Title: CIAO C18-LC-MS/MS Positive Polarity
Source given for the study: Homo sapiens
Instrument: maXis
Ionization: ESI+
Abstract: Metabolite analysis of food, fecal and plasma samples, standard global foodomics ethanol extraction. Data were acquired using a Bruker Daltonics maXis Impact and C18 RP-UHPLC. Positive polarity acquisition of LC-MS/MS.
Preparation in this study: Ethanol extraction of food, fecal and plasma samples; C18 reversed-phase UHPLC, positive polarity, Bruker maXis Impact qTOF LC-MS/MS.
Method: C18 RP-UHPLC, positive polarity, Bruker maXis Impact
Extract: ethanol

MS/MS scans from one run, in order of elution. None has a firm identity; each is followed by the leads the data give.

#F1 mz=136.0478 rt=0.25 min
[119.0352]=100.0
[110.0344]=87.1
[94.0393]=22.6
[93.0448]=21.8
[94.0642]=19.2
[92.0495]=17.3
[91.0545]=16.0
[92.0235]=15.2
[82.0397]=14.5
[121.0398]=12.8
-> Small ions: 82.0397 C3H4N3+.

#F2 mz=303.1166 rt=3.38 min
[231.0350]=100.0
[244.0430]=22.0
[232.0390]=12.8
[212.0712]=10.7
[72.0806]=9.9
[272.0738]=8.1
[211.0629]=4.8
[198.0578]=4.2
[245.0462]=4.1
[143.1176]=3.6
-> Precursor loses C3H9N to 244.0430. Tentative formulas, best first: C16H19N2O2S+ (65% of fragment height). Top candidate: [M+H]+ of C16H18N2O2S. If C16H19N2O2S+: fragment formulas: 272.0738 C15H14NO2S+, 244.0430 C13H10NO2S+, 212.0712 C13H10NO2+, 198.0578 C9H12NO2S+, 72.0806 C4H10N+.

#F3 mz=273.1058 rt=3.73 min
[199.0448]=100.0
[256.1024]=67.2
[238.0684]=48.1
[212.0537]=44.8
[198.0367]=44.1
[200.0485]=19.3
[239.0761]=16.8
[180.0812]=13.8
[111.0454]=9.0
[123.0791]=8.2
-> Precursor loses H2O + NH3 to 238.0684. Tentative formulas, best first: C15H17N2OS+ (56% of fragment height). Top candidate: [M+H]+ of C15H16N2OS. If C15H17N2OS+: peaks explained: 238.0684 C15H12NS+, 212.0537 C13H10NS+, 198.0367 C12H8NS+, 180.0812 C13H10N+.

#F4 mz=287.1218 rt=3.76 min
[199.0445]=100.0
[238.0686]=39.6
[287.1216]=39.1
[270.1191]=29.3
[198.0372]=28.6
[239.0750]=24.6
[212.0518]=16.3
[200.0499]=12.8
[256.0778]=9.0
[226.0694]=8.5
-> Ion formula probably C16H19N2OS+. Class: Benzothiazines. Estimated probability 0.59.
Annotated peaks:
  198.0372 = C12H8NS+ loss of C4H11NO
  199.0445 = C12H9NS+•
  212.0518 = C13H10NS+ loss of C3H9NO
  238.0686 = C15H12NS+ loss of CH7NO
  270.1191 = C16H18N2S+•
  287.1216 = precursor
Candidates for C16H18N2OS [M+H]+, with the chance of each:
  N-methyl-1-(5-oxophenothiazin-10-yl)propan-2-amine, CNC(C)CN1c2ccccc2S(=O)c2ccccc21: 0.45
  not listed: 0.55

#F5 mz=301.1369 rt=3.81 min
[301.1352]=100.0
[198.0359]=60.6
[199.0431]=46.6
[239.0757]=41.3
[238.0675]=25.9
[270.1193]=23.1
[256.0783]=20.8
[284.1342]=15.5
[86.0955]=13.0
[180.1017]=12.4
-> Likely formula C17H20N2OS ([M+H]+, ion C17H21N2OS+). Estimated probability 0.80.
Annotated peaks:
  86.0955 = C5H12N+
  238.0675 = C15H12NS+ loss of C2H9NO
  239.0757 = C15H13NS+•
  256.0783 = C15H14NOS+ loss of C2H7N
  270.1193 = C16H18N2S+•
  284.1342 = C17H20N2S+•
  301.1352 = precursor
Candidates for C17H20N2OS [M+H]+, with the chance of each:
  Promethazine sulfoxide, CC(CN1c2ccccc2S(=O)c2ccccc21)N(C)C: 0.09
  1-(dimethylamino)-3-(10-phenothiazinyl)-2-propanol, CN(C)CC(O)CN1c2ccccc2Sc2ccccc21: 0.07
  CN(C)CC(CO)N1c2ccccc2Sc2ccccc21 (in silico): 0.03
  not listed: 0.81

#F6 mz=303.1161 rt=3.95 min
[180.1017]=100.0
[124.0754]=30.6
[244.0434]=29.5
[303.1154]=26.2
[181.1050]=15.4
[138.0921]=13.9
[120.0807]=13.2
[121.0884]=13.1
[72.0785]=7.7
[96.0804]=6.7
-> Ion formula probably C16H19N2O2S+. Estimated probability 0.54.
Annotated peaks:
  96.0804 = C6H10N+
  120.0807 = C8H10N+
  124.0754 = C7H10NO+
  138.0921 = C8H12NO+
  180.1017 = C10H14NO2+
  244.0434 = C13H10NO2S+ loss of C3H9N
  303.1154 = precursor

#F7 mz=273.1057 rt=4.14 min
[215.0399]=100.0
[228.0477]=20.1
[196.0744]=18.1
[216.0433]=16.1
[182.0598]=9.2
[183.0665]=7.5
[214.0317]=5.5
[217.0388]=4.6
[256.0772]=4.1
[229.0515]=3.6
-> Ion formula probably C15H17N2OS+. Class: Benzothiazines. Estimated probability 0.67.
Annotated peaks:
  182.0598 = C12H8NO+ loss of C3H9NS
  214.0317 = C12H8NOS+ loss of C3H9N
  215.0399 = C12H9NOS+•
  228.0477 = C13H10NOS+ loss of C2H7N

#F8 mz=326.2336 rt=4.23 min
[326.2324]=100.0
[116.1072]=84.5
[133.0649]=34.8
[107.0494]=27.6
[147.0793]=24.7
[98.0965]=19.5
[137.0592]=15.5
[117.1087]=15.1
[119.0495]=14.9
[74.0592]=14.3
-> [M+H]+ of C18H31NO4; best candidate, uncertain: Bisoprolol, CC(C)NCC(O)COc1ccc(COCCOC(C)C)cc1. Class: Benzene and substituted derivatives. Estimated probability 0.58.
Annotated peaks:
  74.0592 = C3H8NO+
  98.0965 = C6H12N+
  107.0494 = C7H7O+
  116.1072 = C6H14NO+
  119.0495 = C8H7O+
  133.0649 = C9H9O+
  326.2324 = precursor
Candidates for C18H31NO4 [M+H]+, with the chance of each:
  Bisoprolol, CC(C)NCC(O)COc1ccc(COCCOC(C)C)cc1: 0.58
  not listed: 0.42

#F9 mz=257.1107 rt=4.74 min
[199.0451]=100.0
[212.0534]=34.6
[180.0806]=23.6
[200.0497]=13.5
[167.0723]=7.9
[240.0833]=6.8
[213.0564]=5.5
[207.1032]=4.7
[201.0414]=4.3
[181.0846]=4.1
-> [M+H]+ of C15H16N2S; best candidate, uncertain: Dinorpromazine, NCCCN1c2ccccc2Sc2ccccc21. Class: Benzothiazines. Estimated probability 0.62.
Annotated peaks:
  180.0806 = C13H10N+ loss of C2H7NS
  199.0451 = C12H9NS+•
  212.0534 = C13H10NS+ loss of C2H7N
  240.0833 = C15H14NS+ loss of NH3
Candidates, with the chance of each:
  Dinorpromazine, NCCCN1c2ccccc2Sc2ccccc21 as [M+H]+: 0.62
  10-prop-2-enylphenothiazine, C=CCN1c2ccccc2Sc2ccccc21 as [M+NH4]+: 0.04
  not listed: 0.34

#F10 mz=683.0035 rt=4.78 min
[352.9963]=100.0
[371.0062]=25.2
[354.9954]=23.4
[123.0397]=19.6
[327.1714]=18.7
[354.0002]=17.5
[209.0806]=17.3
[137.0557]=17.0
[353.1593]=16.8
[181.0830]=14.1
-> No confident match or formula.

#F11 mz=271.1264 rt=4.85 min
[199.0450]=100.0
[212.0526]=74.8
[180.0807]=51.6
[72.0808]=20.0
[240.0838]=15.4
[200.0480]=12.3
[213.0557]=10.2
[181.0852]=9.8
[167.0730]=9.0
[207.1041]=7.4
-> [M+H]+ of C16H18N2S; best candidate, uncertain: N-Desmethylpromazine, CNCCCN1c2ccccc2Sc2ccccc21. Class: Benzothiazines. Estimated probability 0.60.
Annotated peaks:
  72.0808 = C4H10N+
  180.0807 = C13H10N+ loss of C3H9NS
  199.0450 = C12H9NS+•
  212.0526 = C13H10NS+ loss of C3H9N
  240.0838 = C15H14NS+ loss of CH5N
Candidates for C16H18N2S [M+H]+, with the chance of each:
  N-Desmethylpromazine, CNCCCN1c2ccccc2Sc2ccccc21: 0.60
  not listed: 0.40

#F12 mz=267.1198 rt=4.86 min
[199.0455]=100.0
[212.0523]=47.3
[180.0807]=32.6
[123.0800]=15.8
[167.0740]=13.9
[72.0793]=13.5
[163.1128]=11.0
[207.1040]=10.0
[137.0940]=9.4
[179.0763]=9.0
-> No confident match or formula.

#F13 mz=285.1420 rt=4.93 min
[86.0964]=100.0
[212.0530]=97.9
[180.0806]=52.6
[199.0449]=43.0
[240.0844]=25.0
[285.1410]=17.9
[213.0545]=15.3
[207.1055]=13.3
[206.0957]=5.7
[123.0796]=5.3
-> [M+H]+ of C17H20N2S; best candidate, uncertain: promazine, CN(C)CCCN1c2ccccc2Sc2ccccc21. Class: Benzothiazines. Estimated probability 0.59.
Annotated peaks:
  86.0964 = C5H12N+
  180.0806 = C13H10N+
  199.0449 = C12H9NS+•
  206.0957 = C15H12N+ loss of C2H9NS
  212.0530 = C13H10NS+ loss of C4H11N
  240.0844 = C15H14NS+ loss of C2H7N
  285.1410 = precursor
Candidates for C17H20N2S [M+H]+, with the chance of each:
  promazine, CN(C)CCCN1c2ccccc2Sc2ccccc21: 0.59
  not listed: 0.41

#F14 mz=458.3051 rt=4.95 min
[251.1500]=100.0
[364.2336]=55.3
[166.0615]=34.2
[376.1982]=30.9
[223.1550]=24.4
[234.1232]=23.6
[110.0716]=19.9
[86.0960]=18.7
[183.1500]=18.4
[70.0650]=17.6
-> Small ions: 110.0716 C5H8N3+, 86.0960 C5H12N+, 70.0650 C4H8N+.

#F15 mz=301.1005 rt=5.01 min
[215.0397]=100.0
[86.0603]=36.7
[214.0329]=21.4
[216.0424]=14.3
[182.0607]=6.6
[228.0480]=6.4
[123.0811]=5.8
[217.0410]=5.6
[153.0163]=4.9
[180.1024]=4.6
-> Small ions: 86.0603 C4H8NO+. Tentative formulas, best first: C16H17N2O2S+ (39% of fragment height).

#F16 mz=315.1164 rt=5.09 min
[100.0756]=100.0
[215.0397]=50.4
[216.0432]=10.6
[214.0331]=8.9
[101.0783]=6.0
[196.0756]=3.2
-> Small ions: 100.0756 C5H10NO+. Tentative formulas, best first: C17H19N2O2S+ (56% of fragment height); C11H20N2NaO7+ (51% of fragment height). Top candidate: [M+H]+ of C17H18N2O2S.

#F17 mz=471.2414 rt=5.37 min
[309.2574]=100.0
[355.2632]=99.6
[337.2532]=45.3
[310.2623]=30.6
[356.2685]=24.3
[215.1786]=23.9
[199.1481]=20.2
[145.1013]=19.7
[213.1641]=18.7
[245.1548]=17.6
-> Likely formula C24H38O7S ([M+H]+, ion C24H39O7S+). Class: Steroids and steroid derivatives. Estimated probability 0.84.
Annotated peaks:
  145.1013 = C11H13+
  199.1481 = C15H19+
  213.1641 = C16H21+
  215.1786 = C16H23+
  309.2574 = C23H33+
Candidates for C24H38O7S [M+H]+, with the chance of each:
  CC(CCC(=O)O)C1CCC2C3CCC4CC(OS(=O)(=O)O)CCC4(C)C3CC(=O)C12C (in silico): 0.13
  not listed: 0.87

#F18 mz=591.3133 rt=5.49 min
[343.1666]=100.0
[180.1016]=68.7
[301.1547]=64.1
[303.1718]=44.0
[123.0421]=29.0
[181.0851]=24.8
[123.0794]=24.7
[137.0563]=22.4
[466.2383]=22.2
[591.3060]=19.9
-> Unassigned.

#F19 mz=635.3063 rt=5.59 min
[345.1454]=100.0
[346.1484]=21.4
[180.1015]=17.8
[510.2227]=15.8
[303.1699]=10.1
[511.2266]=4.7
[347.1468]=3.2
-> Likely formula C34H42N4O8 ([M+H]+, ion C34H43N4O8+).

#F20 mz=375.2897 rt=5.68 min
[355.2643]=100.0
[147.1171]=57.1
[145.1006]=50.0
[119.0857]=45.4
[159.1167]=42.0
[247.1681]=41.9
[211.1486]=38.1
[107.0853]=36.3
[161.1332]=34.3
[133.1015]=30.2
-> Composition C24H39O3+; not identified further. Class: Steroids and steroid derivatives. Estimated probability 0.99.
Annotated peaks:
  107.0853 = C8H11+
  119.0857 = C9H11+
  133.1015 = C10H13+
  145.1006 = C11H13+
  147.1171 = C11H15+
  159.1167 = C12H15+
  161.1332 = C12H17+

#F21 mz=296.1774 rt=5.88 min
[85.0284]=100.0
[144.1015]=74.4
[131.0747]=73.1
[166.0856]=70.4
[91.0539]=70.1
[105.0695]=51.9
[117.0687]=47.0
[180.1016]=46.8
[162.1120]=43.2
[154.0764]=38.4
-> Small ions: 105.0695 C8H9+, 91.0539 C7H7+, 85.0284 C4H5O2+.

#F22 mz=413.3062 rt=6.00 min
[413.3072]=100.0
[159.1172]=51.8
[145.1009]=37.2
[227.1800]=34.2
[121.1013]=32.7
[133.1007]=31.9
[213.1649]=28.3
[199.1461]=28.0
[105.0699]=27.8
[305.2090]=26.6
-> Small ions: 159.1172 C12H15+, 145.1009 C11H13+, 133.1007 C10H13+, 105.0699 C8H9+.

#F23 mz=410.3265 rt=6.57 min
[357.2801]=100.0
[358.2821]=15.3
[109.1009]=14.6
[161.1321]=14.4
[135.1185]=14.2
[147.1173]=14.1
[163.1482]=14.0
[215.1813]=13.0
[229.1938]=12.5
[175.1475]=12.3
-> Composition C24H44NO4+; not identified further.

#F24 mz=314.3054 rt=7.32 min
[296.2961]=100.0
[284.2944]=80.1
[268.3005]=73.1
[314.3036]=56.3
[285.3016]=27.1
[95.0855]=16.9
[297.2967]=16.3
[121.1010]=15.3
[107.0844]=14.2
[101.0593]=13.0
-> Composition C19H40NO2+; not identified further. Estimated probability 1.00.
Annotated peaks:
  95.0855 = C7H11+
  101.0593 = C5H9O2+
  268.3005 = C18H38N+ loss of CH2O2
  284.2944 = C18H38NO+ loss of CH2O
  314.3036 = precursor
Candidates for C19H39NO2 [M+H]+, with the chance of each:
  2-amino-1-hydroxynonadecan-3-one, CCCCCCCCCCCCCCCCC(=O)C(N)CO: 0.20
  not listed: 0.80

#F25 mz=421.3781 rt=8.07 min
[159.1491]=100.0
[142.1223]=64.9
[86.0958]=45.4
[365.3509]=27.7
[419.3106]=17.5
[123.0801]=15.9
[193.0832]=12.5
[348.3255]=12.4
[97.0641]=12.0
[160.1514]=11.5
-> Small ions: 159.1491 C8H19N2O+, 142.1223 C8H16NO+.

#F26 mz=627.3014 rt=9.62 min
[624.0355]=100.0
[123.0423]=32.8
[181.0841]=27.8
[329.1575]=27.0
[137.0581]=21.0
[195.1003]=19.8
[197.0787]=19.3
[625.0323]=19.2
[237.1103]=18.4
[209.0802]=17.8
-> Unassigned.

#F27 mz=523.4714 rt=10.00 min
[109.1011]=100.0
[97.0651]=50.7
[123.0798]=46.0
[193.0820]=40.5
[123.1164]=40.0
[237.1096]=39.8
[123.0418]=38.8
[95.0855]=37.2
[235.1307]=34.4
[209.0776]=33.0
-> Small ions: 123.1164 C9H15+, 109.1011 C8H13+, 97.0651 C6H9O+, 95.0855 C7H11+.
